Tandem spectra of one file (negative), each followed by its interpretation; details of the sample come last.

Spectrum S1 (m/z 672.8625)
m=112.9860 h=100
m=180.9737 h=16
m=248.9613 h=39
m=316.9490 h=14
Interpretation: Likely inorganic or metal-containing ion. RT 102 s. Collision energy 37.

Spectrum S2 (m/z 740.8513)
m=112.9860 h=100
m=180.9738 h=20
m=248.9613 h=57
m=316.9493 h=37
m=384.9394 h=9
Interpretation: Probably not a sample metabolite as such: salt cluster ion, C11H11O22Na9K-. RT 103 s. Collision energy 37.

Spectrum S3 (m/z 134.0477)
m=57.8943 h=6
m=58.5963 h=6
m=61.3372 h=5
m=63.3028 h=6
m=97.2963 h=7
m=107.0367 h=37 (C4H3N4- (HCN lost))
m=134.0478 h=100 (C5H4N5- (precursor))
Interpretation: [M-H]- of C5H5N5, probably Adenine, Nc1nc[nH]c2ncnc1-2. This scan alone may not settle the call. RT 108 s. Collision energy 37.
Possible structures for C5H5N5 [M-H]- (probability): Adenine, Nc1nc[nH]c2ncnc1-2 0.74 | 3H-imidazo[4,5-b]pyrazin-5-amine, Nc1cnc2nc[nH]c2n1 0.03 | 2-Aminopurine, Nc1ncc2[nH]cnc2n1 0.03 | something else 0.20

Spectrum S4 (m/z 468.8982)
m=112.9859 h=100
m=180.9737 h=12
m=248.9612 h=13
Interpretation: Probably not a sample metabolite as such: salt cluster ion, C7H3O10F6Na3K-. RT 98 s. Collision energy 37.

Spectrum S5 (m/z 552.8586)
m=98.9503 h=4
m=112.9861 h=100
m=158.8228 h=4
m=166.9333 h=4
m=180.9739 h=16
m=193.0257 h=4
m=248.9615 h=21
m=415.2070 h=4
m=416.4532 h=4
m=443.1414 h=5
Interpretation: Likely inorganic or metal-containing ion. RT 106 s. Collision energy 37.

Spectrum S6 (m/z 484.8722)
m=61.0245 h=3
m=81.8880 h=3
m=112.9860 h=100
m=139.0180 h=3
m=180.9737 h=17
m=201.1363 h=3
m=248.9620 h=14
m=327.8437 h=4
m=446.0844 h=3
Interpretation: Probably not a sample metabolite as such: salt cluster ion, C7H7O14Na4K2-. RT 105 s. Collision energy 37.

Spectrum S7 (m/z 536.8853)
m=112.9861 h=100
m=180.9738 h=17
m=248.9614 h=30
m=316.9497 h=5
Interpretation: Likely inorganic or metal-containing ion. RT 99 s. Collision energy 37.

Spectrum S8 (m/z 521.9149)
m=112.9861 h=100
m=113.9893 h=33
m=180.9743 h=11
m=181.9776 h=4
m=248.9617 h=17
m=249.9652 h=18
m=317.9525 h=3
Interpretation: Likely inorganic or metal-containing ion. RT 106 s. Collision energy 37.

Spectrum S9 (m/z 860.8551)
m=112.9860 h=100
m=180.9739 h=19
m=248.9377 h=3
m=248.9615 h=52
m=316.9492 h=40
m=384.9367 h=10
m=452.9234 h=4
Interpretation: Probably not a sample metabolite as such: salt cluster ion, C13H9O22F6Na10-. RT 107 s. Collision energy 37.

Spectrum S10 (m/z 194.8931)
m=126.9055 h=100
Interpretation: Likely inorganic or metal-containing ion. RT 109 s. Collision energy 37.

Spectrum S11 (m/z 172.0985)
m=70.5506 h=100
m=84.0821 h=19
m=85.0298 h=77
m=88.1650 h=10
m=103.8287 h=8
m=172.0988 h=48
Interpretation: Likely formula C8H15NO3 ([M-H]-, ion C8H14NO3-). RT 106 s. Collision energy 37.

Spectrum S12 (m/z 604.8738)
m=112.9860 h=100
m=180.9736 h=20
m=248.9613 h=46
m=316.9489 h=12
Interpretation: Likely inorganic or metal-containing ion. RT 100 s. Collision energy 37.

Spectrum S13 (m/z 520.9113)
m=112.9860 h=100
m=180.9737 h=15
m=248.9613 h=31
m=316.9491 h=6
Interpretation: Likely inorganic or metal-containing ion. RT 100 s. Collision energy 37.

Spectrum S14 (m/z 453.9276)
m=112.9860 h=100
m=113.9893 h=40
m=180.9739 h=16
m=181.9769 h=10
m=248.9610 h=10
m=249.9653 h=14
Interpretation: Likely inorganic or metal-containing ion. RT 104 s. Collision energy 37.

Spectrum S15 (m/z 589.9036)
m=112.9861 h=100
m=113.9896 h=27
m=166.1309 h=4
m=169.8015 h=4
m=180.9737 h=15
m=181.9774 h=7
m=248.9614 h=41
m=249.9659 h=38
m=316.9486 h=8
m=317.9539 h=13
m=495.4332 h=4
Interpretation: Likely inorganic or metal-containing ion. RT 108 s. Collision energy 37.

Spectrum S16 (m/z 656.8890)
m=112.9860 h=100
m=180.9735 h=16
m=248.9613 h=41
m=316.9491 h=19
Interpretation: Likely inorganic or metal-containing ion. RT 102 s. Collision energy 37.

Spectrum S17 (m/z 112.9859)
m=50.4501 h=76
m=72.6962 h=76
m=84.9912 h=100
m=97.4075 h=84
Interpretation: The ion is C2F3O2-. This scan alone may not settle the call. Some main peaks are unassigned, so the spectrum may be mixed. RT 104 s. Collision energy 37.

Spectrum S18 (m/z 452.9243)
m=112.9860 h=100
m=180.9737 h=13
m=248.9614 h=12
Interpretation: Likely inorganic or metal-containing ion. RT 99 s. Collision energy 37.

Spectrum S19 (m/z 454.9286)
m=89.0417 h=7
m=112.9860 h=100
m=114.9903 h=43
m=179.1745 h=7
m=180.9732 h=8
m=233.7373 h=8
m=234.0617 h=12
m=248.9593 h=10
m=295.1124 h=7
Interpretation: Likely inorganic or metal-containing ion. RT 112 s. Collision energy 37.

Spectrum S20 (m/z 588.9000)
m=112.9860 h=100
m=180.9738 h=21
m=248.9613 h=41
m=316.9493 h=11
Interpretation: Likely inorganic or metal-containing ion. RT 101 s. Collision energy 37.

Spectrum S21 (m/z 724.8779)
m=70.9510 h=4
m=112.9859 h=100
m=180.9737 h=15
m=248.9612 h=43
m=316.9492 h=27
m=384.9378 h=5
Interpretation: Probably not a sample metabolite as such: salt cluster ion, C11H7O18F6Na8-. RT 103 s. Collision energy 37.

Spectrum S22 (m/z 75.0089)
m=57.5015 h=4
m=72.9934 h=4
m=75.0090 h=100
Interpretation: The ion is C2H3O3-. May be an in-source fragment. RT 105 s. Collision energy 37.

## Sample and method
Sample origin: Mus musculus
Acquired on: Thermo Q Exactive Plus Orbitrap
Genotype: wild type
Treatment: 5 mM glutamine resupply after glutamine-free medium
Time: 60 min after glutamine
Material: primary hepatocytes
Run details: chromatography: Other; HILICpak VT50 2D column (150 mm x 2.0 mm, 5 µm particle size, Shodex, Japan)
Project: GLS2KO vs WT mouse hepatocytes
Repository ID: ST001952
